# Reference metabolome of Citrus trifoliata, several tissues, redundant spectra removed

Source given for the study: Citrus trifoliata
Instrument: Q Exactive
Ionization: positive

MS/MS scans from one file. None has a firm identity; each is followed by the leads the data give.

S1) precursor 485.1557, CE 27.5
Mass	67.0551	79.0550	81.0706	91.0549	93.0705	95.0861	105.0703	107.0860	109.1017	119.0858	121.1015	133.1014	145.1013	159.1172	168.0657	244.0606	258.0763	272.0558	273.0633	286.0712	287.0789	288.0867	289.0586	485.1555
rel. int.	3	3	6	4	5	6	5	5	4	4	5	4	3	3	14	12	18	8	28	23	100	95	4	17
Candidate ion formulas, none certain: C24H25N2O9+ (score 0.42, explains 91%). Small ions: 168.0657 C8H10NO3+, 121.1015 C9H13+, 107.0860 C8H11+, 105.0703 C8H9+, 95.0861 C7H11+, 93.0705 C7H9+.

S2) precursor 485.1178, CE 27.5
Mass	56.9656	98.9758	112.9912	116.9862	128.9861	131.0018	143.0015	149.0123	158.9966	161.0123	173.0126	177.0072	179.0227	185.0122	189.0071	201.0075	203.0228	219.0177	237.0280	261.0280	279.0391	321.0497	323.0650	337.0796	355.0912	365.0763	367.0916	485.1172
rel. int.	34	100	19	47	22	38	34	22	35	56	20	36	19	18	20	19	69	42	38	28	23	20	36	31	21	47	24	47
Precursor loses C6H10O5 to 323.0650, C12H20O10 to 161.0123.

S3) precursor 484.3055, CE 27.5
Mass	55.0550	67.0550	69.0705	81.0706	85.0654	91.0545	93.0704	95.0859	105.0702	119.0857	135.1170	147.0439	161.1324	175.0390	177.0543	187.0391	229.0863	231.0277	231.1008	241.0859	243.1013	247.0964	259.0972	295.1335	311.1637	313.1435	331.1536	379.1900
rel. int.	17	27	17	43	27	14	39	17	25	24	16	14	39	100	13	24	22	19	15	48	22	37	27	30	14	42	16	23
Ion formula probably C29H42NO5+.
Annotated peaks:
  55.0550: C4H7+
  67.0550: C5H7+
  69.0705: C5H9+
  81.0706: C6H9+
  85.0654: C5H9O+
  91.0545: C7H7+
  93.0704: C7H9+
  95.0859: C7H11+
  105.0702: C8H9+
  119.0857: C9H11+
  135.1170: C10H15+
  147.0439: C9H7O2+
  161.1324: C12H17+
  175.0390: C10H7O3+
  177.0543: C10H9O3+
  187.0391: C11H7O3+
  229.0863: C14H13O3+
  241.0859: C15H13O3+
  243.1013: C15H15O3+
  247.0964: C14H15O4+
  259.0972: C15H15O4+
  295.1335: C19H19O3+
  311.1637: C20H23O3+
  313.1435: C19H21O4+
  331.1536: C19H23O5+
